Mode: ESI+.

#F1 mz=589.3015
343.1631 (100, C19H23N2O4+), 344.1671 (17), 136.0774 (14), 299.1385 (12, C17H19N2O3+), 315.1086 (10, C15H15N4O4+), 589.3003 (9, C33H41N4O6+ (precursor)), 128.0689 (8), 273.1180 (8, C10H17N4O5+), 215.1329 (8), 466.2700 (8), 465.2320 (8), 285.1225 (7, C16H17N2O3+), 466.2328 (7, C26H32N3O5+), 110.0745 (7), 159.0884 (7), 209.0496 (7), 287.1303 (7), 345.1682 (6), 467.3178 (6), 217.0571 (6), 538.7656 (6), 161.1496 (6), 252.0816 (6), 216.0849 (6), 461.2914 (6), 239.1555 (6), 470.2856 (6), 483.9467 (6), 515.3113 (6), 254.0928 (6), 587.3266 (6), 259.1133 (5), 464.2138 (5, C26H30N3O5+), 147.0849 (5), 148.0871 (5, C8H10N3+), 164.1053 (5)
Call: Ion formula probably C33H41N4O6+. Class: Tetrapyrroles and derivatives. Confidence 0.63. RT 5.4 min.
Chance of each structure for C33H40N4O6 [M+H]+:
C=CC1=C(C)C(CC2=NC(=Cc3[nH]c(CC4NC(=O)C(C)=C4CC)c(C)c3CCC(=O)O)C(CCC(=O)O)=C2C)NC1=O 0.39
other 0.61

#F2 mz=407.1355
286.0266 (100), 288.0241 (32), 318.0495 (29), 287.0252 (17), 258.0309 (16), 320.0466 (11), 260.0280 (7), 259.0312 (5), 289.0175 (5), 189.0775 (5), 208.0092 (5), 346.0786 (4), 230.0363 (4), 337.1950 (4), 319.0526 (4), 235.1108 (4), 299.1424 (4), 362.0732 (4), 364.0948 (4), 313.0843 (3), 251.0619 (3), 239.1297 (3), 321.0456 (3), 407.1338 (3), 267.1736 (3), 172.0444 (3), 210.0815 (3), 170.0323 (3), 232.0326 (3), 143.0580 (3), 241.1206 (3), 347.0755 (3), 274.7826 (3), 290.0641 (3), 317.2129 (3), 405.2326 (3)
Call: Likely Amlodipine metabolite M9, CCOC(=O)c1c(COCCN)nc(C)c(C(=O)OC)c1-c1ccccc1Cl (C20H23ClN2O5, [M+H]+). Some main peaks are unassigned, so the spectrum may be mixed. RT 5.5 min.

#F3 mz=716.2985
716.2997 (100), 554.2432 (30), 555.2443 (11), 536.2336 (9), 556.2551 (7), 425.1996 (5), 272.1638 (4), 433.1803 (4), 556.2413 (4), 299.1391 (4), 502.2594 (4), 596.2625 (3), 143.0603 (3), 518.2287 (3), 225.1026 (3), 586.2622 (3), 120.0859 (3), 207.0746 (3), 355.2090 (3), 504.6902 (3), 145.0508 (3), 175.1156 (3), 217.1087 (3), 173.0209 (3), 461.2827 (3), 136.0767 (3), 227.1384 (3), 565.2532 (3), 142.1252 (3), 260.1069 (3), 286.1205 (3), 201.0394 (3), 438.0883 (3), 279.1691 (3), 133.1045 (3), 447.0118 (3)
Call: Neutral losses: C6H10O5 to 554.2432, C6H12O6 to 536.2336. RT 5.5 min.

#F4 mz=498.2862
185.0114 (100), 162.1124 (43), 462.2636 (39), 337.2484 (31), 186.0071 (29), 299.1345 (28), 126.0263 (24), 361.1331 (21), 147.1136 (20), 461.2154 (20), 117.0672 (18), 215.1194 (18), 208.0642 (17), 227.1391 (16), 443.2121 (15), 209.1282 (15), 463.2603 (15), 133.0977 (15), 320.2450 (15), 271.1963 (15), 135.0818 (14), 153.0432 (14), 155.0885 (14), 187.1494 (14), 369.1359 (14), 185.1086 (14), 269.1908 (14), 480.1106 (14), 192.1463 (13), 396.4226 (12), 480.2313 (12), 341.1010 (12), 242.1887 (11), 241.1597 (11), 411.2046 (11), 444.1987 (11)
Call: Ion formula probably C26H44NO6S+. This scan alone may not settle the call. RT 5.5 min.

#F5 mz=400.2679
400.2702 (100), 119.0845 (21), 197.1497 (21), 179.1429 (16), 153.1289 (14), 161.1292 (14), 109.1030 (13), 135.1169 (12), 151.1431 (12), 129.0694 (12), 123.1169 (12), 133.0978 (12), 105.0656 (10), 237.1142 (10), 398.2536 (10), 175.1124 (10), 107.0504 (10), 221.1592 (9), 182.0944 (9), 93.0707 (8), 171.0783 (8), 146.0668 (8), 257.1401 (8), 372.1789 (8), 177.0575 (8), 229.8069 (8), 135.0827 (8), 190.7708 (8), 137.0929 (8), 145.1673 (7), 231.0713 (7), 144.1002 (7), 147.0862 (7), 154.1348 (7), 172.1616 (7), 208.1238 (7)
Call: Ion formula probably C21H38NO6+. This scan alone may not settle the call. RT 5.6 min.

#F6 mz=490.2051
229.0849 (100, C14H13O3+), 169.0621 (34), 314.1735 (21, C19H24NO3+), 201.0899 (19, C13H13O2+), 230.0886 (15), 197.0572 (15), 112.0760 (13, C6H10NO+), 141.0708 (13), 315.1732 (12, C23H23O+), 164.1101 (11), 202.0895 (10), 170.0669 (10), 131.0485 (9, C9H7O+), 163.0746 (8, C10H11O2+), 190.1254 (7), 137.0573 (6), 160.0453 (6), 171.0770 (6), 436.2222 (6), 138.0908 (6, C8H12NO+), 159.1210 (6), 299.1391 (5), 429.1631 (5), 133.0968 (5), 107.0845 (5, C8H11+), 297.1270 (5, C22H17O+), 253.1425 (5, C14H21O4+), 213.1299 (5), 275.1253 (5, C16H19O4+), 273.1736 (5), 295.2198 (4), 316.1761 (4), 269.1259 (4), 120.0115 (4), 135.0779 (4), 174.0001 (4)
Call: Ion C25H32NO9+, likely [M+H]+ of C25H31NO9; structure open. This scan alone may not settle the call. Confidence 0.79. RT 5.6 min.
Chance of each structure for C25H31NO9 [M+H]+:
COc1cc(C=CC=CC=CC(=O)N2CCCCC2)ccc1OC1OC(C(=O)O)C(O)C(O)C1O (in silico) 0.10
other 0.90

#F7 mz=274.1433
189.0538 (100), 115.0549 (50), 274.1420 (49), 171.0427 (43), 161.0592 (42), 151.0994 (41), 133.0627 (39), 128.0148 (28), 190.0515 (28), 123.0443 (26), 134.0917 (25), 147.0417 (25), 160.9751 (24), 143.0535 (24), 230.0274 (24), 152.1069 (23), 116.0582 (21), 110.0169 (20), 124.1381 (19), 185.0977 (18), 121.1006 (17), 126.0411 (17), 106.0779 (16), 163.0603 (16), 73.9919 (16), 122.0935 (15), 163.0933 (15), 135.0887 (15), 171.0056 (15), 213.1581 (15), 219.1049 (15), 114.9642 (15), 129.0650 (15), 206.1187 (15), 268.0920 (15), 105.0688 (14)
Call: Ion C16H20NO3+, likely [M+H]+ of C16H19NO3; structure open. RT 5.6 min.

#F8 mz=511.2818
511.2827 (100, C26H43N2O6S+ (precursor)), 144.1006 (43, C7H14NO2+), 117.0691 (34, C9H9+), 130.0886 (28), 299.1380 (27), 173.1327 (19, C13H17+), 229.1587 (19, C16H21O+), 331.1918 (17, C17H31O4S+), 131.0859 (16, C10H11+), 145.1042 (15), 204.1266 (15), 183.0591 (15), 105.0677 (14), 392.2871 (13), 161.1300 (13), 243.1419 (12), 107.0470 (12), 149.0955 (11, C10H13O+), 261.1059 (11), 146.1054 (11), 287.1373 (11, C16H19N2O3+), 147.1110 (10), 133.1035 (10, C7H17S+), 148.0969 (10, C6H14NO3+), 376.2449 (10, C22H34NO4+), 201.1620 (10, C15H21+), 159.1152 (10), 242.1352 (9), 205.1193 (9), 171.0941 (9, C8H15N2S+), 373.1541 (9, C17H27NO6S+•), 109.1017 (9, C8H13+), 300.1390 (9), 123.0619 (8), 197.0794 (8, C10H13O4+), 494.2393 (8)
Call: Ion formula probably C26H43N2O6S+. This scan alone may not settle the call. Confidence 0.73. RT 5.7 min.
Chance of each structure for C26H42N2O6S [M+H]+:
Leukotriene d4 methyl ester, CCCCCC=CCC=CC=CC=CC(SCC(N)C(=O)NCC(=O)O)C(O)CCCC(=O)OC 0.25
other 0.75

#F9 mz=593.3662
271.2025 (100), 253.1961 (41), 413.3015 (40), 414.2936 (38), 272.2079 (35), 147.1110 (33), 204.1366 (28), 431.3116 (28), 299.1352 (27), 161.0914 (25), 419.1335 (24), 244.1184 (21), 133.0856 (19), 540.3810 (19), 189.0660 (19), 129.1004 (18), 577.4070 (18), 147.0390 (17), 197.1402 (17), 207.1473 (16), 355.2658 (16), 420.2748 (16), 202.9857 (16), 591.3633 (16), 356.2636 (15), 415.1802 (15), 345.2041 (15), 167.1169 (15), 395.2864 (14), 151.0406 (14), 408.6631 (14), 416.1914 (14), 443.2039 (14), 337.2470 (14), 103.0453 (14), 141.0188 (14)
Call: Neutral losses: C6H10O5 to 431.3116, C6H12O6 to 413.3015. Small ions: 161.0914 C6H13N2O3+, 133.0856 C6H13O3+. Commonly read as 133.0856 (polyethylene glycol unit), though other structures fit. RT 5.8 min.

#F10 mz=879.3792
177.0541 (100, C10H9O3+), 439.1844 (55, C24H27N2O6+), 615.2317 (39, C34H35N2O9+), 323.0905 (33), 411.1884 (30, C23H27N2O5+), 440.1901 (17), 178.0568 (13), 587.2380 (13), 616.2361 (13), 145.0286 (10, C9H5O2+), 324.0935 (9), 412.1885 (7, C27H26NO3+), 287.1369 (7, C16H19N2O3+), 301.0673 (5), 341.1109 (5, C18H17N2O5+), 437.1701 (5, C24H25N2O6+), 589.2363 (4, C29H37N2O11+), 248.1311 (4), 879.3857 (4, C48H55N4O12+ (precursor)), 315.1358 (4), 439.2590 (4), 291.1418 (4), 588.2473 (4), 617.2376 (4), 283.0649 (3), 265.1544 (3), 291.0724 (3), 323.0492 (3), 703.3387 (3), 421.1672 (3), 614.2215 (3), 704.3179 (3), 701.3087 (3), 117.0326 (3), 613.2233 (3), 616.3234 (3)
Call: Ion C48H55N4O12+, likely [M+H]+ of C48H54N4O12; structure open. Confidence 0.72. RT 5.9 min.

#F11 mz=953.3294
475.1711 (100), 299.1386 (31, C17H19N2O3+), 476.1739 (22), 303.1340 (13, C16H19N2O4+), 479.1672 (9), 477.1782 (7), 304.1357 (5), 300.1396 (4), 285.1213 (4), 301.1447 (3), 777.2841 (3), 478.1808 (3), 601.2625 (3), 286.1275 (2), 461.1470 (2), 759.3020 (2), 301.1171 (2), 242.1397 (2), 241.1330 (2), 243.1059 (2), 457.1590 (2), 602.2612 (2), 302.1632 (2), 255.1131 (1), 129.0989 (1), 287.1327 (1), 602.0186 (1), 481.2614 (1), 461.0908 (1), 287.0686 (1), 351.1895 (1), 462.1511 (1), 547.2606 (1), 475.0734 (1), 66.9686 (1), 778.3035 (1)
Call: Ion C45H53N4O19+, likely [M+H]+ of C45H52N4O19; structure open. Confidence 0.73. RT 5.9 min.

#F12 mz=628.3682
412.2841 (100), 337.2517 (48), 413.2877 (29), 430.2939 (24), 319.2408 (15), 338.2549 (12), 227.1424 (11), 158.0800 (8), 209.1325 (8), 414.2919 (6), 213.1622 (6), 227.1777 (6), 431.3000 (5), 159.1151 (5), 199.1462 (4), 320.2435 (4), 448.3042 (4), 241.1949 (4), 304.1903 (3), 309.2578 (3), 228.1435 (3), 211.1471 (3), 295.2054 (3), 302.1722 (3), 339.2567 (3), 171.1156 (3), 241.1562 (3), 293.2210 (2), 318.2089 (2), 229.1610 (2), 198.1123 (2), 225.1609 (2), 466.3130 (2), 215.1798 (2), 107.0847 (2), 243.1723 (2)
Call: Ion C32H54NO11+, likely [M+H]+ of C32H53NO11; structure open. RT 5.9 min.

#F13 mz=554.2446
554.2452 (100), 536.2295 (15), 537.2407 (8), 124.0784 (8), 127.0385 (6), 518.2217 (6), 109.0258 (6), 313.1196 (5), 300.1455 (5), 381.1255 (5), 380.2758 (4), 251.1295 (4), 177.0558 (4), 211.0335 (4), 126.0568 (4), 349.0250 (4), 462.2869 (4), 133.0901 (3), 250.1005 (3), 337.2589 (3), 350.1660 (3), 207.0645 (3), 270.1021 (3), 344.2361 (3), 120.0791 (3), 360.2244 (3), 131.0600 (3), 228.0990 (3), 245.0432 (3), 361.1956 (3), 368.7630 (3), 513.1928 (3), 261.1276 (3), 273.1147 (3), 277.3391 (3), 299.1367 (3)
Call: Neutral losses: 2 H2O to 518.2217. Small ions: 131.0600 C8H7N2+. RT 6.0 min.

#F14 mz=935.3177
759.2875 (100), 583.2543 (91), 760.2878 (52), 935.3188 (46, C45H51N4O18+ (precursor)), 584.2559 (32), 741.2783 (18), 475.1711 (17), 917.3027 (13, C45H49N4O17+ (H2O lost)), 297.1210 (13, C17H17N2O3+), 761.2892 (11), 473.1499 (11), 585.2619 (10), 299.1386 (10, C17H19N2O3+), 742.2758 (9), 523.2310 (6), 762.2977 (5), 697.3029 (5), 899.2994 (5, C45H47N4O16+ (2 H2O lost)), 303.1442 (5), 918.3049 (5), 565.2416 (5), 697.2669 (5), 723.2447 (4), 743.2689 (4), 279.1094 (4), 761.3538 (4), 207.0760 (4), 566.2331 (4), 758.0894 (4), 698.2780 (3), 699.2905 (3), 859.0463 (3), 476.1714 (3), 474.1490 (3), 679.2830 (3), 419.1595 (3)
Call: Ion formula probably C45H51N4O18+. Confidence 0.54. RT 6.0 min.

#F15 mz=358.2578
358.2582 (100, C19H36NO5+ (precursor)), 137.1318 (71, C10H17+), 95.0852 (55, C7H11+), 155.1430 (36, C10H19O+), 144.1022 (34, C7H14NO2+), 138.1365 (12), 93.0682 (11), 145.0480 (10), 299.1871 (10), 96.0874 (9), 156.1439 (9), 299.1360 (8), 356.2764 (8), 162.1190 (7), 210.1232 (7), 215.1696 (7), 55.8993 (7), 203.0699 (6), 314.1441 (6), 137.1738 (5), 157.0529 (5), 95.0237 (5), 97.0993 (5), 342.1335 (5), 51.0087 (5), 296.8884 (5), 222.1282 (5), 121.0986 (5), 157.0905 (5), 181.9902 (5), 296.2483 (5), 129.0724 (5), 136.8829 (5), 219.1023 (5), 286.1035 (5), 185.9534 (5)
Call: Ion formula probably C19H36NO5+. Confidence 0.79. RT 6.0 min.

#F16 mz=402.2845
402.2827 (100, C21H40NO6+ (precursor)), 181.1577 (58, C12H21O+), 163.1484 (51, C12H19+), 155.1420 (43, C10H19O+), 137.1307 (38), 199.1672 (24), 121.1009 (15, C9H13+), 107.0869 (15), 144.0999 (11), 156.1517 (10), 95.0857 (10, C7H11+), 200.1745 (10), 135.1175 (8), 241.1750 (8), 182.1644 (7), 93.0676 (7), 325.1988 (6, C18H29O5+ (C3H11NO lost)), 97.1018 (6), 205.1583 (6, C14H21O+), 141.1292 (5), 96.0866 (5), 343.2128 (5), 296.0773 (5), 197.1508 (5), 127.1551 (4), 111.0421 (4), 247.1450 (4), 81.0808 (4), 121.1217 (4), 141.0161 (4), 180.1047 (4), 135.0809 (4, C9H11O+), 349.9913 (4), 97.0750 (4), 129.0790 (4), 209.0947 (4, C15H13O+)
Call: Ion formula C21H40NO6+; adduct and structure open. This scan alone may not settle the call. Confidence 0.94. RT 6.0 min.

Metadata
Listed for the study as a whole: Homo sapiens, Rattus norvegicus
Acquired on: maXis
Preparation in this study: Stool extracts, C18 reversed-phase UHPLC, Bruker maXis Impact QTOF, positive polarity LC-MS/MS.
Material: stool
Method: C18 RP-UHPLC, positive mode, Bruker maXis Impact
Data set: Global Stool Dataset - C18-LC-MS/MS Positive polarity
Tags: Stool
